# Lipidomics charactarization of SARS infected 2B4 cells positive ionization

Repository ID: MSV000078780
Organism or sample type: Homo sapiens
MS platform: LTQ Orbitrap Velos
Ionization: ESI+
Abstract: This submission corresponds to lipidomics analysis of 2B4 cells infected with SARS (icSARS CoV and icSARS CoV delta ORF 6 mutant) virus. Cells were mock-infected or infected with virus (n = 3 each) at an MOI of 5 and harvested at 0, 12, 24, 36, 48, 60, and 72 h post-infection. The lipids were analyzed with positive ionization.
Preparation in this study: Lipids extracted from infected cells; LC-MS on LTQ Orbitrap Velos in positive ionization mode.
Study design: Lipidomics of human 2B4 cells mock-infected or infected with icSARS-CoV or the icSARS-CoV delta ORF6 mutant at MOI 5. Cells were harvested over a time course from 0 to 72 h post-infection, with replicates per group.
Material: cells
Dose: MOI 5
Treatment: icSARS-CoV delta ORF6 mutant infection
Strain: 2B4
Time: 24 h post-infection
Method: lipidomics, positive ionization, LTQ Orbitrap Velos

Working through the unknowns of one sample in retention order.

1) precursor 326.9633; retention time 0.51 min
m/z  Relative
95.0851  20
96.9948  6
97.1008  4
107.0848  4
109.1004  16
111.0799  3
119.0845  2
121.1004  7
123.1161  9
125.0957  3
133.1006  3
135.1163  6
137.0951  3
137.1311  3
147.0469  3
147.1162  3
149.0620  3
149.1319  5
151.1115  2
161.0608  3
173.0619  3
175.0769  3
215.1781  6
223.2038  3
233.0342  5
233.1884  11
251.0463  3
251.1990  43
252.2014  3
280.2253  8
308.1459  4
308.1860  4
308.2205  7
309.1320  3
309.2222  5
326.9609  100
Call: By mass alone: 125.0957 C8H13O+, 123.1161 C9H15+, 121.1004 C9H13+, 119.0845 C9H11+, 111.0799 C7H11O+, 109.1004 C8H13+, 107.0848 C8H11+, 97.1008 C7H13+, 95.0851 C7H11+.

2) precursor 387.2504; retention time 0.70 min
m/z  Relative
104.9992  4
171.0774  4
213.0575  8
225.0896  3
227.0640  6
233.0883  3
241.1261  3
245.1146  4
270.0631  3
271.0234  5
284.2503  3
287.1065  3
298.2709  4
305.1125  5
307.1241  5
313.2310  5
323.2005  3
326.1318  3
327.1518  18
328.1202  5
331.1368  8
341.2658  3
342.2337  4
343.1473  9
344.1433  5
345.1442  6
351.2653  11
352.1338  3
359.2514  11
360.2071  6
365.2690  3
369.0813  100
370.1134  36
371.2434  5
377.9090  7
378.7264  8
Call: The ion is C24H35O4+. This scan alone may not settle the call. Some main peaks are unassigned, so the spectrum may be mixed.

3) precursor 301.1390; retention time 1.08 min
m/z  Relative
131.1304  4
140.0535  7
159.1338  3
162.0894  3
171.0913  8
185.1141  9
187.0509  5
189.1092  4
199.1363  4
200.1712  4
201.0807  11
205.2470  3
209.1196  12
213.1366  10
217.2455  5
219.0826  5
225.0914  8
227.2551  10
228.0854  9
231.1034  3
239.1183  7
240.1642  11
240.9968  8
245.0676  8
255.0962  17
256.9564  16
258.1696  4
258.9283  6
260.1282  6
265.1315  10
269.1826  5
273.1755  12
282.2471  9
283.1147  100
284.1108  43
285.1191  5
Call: Tentative composition C16H22NaO4+. This scan alone may not settle the call. Some main peaks are unassigned, so the spectrum may be mixed.

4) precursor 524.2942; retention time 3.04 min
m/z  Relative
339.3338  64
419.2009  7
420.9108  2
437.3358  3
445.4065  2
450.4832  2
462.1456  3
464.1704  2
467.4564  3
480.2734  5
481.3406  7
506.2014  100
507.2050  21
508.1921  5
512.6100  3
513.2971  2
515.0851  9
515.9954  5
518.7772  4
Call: The ion is C24H47NO9P+. This scan alone may not settle the call. Some main peaks are unassigned, so the spectrum may be mixed.

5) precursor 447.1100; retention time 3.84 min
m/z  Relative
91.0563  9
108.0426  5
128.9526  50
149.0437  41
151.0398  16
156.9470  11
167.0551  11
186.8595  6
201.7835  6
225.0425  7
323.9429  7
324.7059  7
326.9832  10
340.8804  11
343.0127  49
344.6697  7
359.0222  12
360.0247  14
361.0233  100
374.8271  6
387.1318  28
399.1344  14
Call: By mass alone: 167.0551 C6H7N4O2+, 149.0437 C5H9O5+.

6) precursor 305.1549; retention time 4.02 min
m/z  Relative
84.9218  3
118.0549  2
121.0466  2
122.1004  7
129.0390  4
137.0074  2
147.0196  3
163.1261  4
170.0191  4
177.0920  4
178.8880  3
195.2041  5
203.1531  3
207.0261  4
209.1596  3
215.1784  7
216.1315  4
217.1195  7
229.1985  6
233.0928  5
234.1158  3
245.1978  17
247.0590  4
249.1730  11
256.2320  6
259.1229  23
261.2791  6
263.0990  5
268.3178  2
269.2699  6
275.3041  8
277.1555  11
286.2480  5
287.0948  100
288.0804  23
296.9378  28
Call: The ion is C12H26NaO7+. This ion alone may not settle the call.

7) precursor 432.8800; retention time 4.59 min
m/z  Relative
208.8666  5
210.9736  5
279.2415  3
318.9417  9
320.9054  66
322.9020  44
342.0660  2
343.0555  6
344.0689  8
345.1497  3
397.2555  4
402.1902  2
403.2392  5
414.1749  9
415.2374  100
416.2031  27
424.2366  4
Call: Reads as inorganic or metal-containing ion. This scan alone may not settle the call. Confidence 0.76.

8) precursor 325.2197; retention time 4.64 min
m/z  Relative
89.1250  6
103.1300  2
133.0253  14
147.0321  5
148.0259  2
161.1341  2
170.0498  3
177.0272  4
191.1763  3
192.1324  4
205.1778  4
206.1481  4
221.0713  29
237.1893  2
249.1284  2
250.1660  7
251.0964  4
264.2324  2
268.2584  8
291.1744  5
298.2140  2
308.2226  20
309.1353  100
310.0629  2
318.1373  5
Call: Tentative composition C15H33O7+. This scan alone may not settle the call. Some main peaks are unassigned, so the spectrum may be mixed.

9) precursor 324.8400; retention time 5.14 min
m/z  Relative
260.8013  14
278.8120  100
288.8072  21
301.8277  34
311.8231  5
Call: Reads as inorganic or metal-containing ion. Confidence 0.80.

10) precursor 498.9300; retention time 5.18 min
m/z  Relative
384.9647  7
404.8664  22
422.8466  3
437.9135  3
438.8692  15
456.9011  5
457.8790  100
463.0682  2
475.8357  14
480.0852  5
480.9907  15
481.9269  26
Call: Reads as inorganic or metal-containing ion. Confidence 0.65.

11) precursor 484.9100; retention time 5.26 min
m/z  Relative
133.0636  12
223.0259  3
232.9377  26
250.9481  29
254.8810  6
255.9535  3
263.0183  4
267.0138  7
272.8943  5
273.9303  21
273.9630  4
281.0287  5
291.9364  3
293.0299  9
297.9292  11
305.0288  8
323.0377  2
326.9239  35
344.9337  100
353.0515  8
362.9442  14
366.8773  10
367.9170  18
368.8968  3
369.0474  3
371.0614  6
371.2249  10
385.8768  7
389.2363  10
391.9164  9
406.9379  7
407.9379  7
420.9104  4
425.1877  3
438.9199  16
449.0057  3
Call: Reads as inorganic or metal-containing ion. Confidence 0.65.

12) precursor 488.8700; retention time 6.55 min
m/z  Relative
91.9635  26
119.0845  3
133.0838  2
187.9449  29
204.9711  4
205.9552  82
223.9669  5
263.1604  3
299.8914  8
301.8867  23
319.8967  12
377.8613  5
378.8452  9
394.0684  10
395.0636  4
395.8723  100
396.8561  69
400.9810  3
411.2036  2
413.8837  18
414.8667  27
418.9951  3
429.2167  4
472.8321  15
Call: Reads as inorganic or metal-containing ion. Confidence 0.80.

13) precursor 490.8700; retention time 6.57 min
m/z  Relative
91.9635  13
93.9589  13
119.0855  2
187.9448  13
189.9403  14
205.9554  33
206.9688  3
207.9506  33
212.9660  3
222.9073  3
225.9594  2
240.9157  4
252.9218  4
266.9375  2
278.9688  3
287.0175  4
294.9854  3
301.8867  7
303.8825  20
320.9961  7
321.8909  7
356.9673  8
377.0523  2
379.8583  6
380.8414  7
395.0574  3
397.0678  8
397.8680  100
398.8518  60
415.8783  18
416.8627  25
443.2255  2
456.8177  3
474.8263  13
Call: Reads as inorganic or metal-containing ion. Confidence 0.80.

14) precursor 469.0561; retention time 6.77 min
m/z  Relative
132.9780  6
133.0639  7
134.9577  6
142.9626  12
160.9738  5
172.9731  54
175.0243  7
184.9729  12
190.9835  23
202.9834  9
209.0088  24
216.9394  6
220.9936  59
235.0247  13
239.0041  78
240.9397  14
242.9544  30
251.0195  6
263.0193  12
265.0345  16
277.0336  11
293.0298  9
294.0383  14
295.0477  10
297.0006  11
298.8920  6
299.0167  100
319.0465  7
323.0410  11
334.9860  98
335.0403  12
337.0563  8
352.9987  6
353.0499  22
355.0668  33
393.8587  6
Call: Reads as metal adduct ion. Confidence 0.51.

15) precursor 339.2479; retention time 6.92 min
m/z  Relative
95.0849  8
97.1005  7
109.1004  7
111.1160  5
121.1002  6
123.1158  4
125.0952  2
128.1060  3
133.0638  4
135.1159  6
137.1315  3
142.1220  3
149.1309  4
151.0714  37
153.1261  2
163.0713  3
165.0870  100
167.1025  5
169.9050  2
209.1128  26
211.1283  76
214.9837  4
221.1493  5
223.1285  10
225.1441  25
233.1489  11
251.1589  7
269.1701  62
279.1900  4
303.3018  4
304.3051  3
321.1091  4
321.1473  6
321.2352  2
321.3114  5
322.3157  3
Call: By mass alone: 135.1159 C10H15+, 121.1002 C9H13+, 109.1004 C8H13+, 97.1005 C7H13+, 95.0849 C7H11+. Tentative formulas, best first: C18H36NaO4+, score 0.08.

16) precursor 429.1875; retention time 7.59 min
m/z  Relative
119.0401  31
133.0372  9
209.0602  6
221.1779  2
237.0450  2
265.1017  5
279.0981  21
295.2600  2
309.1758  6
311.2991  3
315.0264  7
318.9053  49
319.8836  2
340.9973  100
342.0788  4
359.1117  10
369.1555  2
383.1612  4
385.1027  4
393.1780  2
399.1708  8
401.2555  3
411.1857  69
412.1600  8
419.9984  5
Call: Reads as metal adduct ion. This scan alone may not settle the call. Confidence 0.95.
